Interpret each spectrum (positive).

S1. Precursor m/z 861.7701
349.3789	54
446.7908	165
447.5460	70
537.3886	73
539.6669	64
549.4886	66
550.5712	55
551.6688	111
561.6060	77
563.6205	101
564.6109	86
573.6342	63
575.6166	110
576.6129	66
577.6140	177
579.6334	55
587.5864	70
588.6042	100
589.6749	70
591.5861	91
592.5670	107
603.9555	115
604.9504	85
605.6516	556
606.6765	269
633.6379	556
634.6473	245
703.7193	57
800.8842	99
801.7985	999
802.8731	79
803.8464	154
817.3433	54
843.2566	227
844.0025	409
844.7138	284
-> Ion formula probably C53H101N2O6+. Another ion of the same compound would help confirm this. Elutes at 1644 s.

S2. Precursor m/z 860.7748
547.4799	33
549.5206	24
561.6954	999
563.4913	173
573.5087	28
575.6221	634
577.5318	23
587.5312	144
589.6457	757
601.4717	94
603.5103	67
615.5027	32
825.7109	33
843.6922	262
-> Ion formula probably C54H102NO6+. Elutes at 1657 s.

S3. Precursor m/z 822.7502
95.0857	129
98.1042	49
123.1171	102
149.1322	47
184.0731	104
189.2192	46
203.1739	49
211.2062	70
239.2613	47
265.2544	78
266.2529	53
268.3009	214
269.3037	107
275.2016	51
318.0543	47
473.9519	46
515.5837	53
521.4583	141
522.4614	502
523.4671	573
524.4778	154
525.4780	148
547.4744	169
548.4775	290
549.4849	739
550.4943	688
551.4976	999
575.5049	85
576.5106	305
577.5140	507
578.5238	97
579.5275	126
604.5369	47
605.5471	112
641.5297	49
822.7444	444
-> Ion formula probably C51H98NO6+. What was isolated is the M+2 isotope of that ion. Elutes at 1642 s.

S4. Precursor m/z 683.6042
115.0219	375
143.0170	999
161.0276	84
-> Ion formula probably C42H83O4S+. Elutes at 1632 s.
Assigned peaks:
115.0219 = C5H7OS+
143.0170 = C6H7O2S+
161.0276 = C6H9O3S+

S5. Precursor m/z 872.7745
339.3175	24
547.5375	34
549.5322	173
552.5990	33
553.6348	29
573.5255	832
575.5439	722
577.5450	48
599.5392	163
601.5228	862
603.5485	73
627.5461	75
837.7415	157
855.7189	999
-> Composition C55H102NO6+; not identified further. Elutes at 1646 s.

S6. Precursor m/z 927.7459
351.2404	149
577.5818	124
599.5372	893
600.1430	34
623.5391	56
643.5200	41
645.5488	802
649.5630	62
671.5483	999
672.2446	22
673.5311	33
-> Composition C59H100NaO6+; not identified further. This scan alone may not settle the call. Elutes at 1652 s.

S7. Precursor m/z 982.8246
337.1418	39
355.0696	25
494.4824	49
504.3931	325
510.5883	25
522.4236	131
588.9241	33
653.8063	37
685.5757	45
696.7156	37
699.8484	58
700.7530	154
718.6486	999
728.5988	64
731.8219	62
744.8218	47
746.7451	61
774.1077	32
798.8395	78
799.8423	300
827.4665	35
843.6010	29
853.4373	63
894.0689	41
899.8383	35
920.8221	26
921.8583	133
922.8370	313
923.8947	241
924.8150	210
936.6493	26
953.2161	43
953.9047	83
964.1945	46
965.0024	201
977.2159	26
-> Composition C58H113NO8P+; not identified further. Another ion of the same compound would help confirm this. Elutes at 1630 s.

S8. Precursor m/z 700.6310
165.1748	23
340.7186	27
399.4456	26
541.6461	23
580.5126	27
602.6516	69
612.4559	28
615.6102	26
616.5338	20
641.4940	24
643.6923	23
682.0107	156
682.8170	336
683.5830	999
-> Ion formula probably C42H86NO4S+. This scan alone may not settle the call. Elutes at 1632 s.

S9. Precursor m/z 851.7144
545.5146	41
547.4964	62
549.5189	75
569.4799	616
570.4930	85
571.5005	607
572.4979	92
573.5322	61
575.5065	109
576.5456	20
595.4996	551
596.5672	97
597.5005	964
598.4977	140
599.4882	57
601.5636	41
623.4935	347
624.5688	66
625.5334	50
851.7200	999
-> Composition C53H96NaO6+; not identified further. This scan alone may not settle the call. Elutes at 1646 s.

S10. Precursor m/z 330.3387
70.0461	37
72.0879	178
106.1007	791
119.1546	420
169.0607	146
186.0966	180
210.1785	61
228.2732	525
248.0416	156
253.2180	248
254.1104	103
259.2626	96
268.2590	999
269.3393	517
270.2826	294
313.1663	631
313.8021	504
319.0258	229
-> Ion formula probably C20H44NO2+. Some main peaks are unassigned, so the spectrum may be mixed. Elutes at 1642 s.

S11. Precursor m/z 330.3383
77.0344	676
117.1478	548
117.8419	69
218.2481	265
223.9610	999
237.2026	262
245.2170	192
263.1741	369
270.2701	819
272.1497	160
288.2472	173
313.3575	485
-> Ion formula probably C20H44NO2+. Some main peaks are unassigned, so the spectrum may be mixed. Elutes at 1621 s.

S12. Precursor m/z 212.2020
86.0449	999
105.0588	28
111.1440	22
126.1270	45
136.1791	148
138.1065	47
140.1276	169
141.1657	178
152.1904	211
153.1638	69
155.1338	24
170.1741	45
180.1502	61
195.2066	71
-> Ion formula probably C13H26NO+. Some main peaks are unassigned, so the spectrum may be mixed. Elutes at 1638 s.

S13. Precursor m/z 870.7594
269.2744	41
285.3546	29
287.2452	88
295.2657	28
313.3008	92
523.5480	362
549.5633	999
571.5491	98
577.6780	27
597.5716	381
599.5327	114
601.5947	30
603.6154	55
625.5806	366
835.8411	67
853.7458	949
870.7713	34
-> Ion formula probably C55H100NO6+. Elutes at 1634 s.
Assigned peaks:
523.5480 = C35H71O2+
549.5633 = C37H73O2+
571.5491 = C39H71O2+
599.5327 = C39H69NO3+•
625.5806 = C39H77O5+

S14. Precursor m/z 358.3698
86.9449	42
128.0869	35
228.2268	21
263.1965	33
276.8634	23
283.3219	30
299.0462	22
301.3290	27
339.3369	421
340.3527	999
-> Composition C22H48NO2+; not identified further. This scan alone may not settle the call. Elutes at 1623 s.

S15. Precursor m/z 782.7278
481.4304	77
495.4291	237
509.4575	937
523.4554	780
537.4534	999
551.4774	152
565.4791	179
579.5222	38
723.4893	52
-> Composition C48H96NO6+; not identified further. Elutes at 1657 s.

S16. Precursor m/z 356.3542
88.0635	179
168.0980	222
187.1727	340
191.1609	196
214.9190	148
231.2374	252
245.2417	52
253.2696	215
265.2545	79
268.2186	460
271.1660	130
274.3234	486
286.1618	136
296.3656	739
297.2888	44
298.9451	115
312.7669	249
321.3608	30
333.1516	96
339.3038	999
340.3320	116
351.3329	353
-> Composition C22H46NO2+; not identified further. Elutes at 1611 s.

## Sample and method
Organism: Homo sapiens
Instrument: LTQ Orbitrap Velos
Treatment: viral protein NSP7 plasmid
Material: cells
Time: 48 h
Strain: HEK293T
Data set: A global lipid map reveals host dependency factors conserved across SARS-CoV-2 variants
